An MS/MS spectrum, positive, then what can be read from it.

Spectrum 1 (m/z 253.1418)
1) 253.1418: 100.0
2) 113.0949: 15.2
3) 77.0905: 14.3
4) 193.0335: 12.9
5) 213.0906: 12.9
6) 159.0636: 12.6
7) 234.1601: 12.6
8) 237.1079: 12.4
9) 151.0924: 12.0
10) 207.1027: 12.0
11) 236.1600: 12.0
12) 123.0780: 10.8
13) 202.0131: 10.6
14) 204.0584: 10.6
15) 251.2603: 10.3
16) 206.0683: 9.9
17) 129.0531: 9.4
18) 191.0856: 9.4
Tentative composition C14H21O4+. This spectrum alone may not be enough to confirm it. It comes off at 3.1 min.

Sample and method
MS platform: maXis
Method: C18 positive ESI, maXis Q-TOF
Run type: blank
Study: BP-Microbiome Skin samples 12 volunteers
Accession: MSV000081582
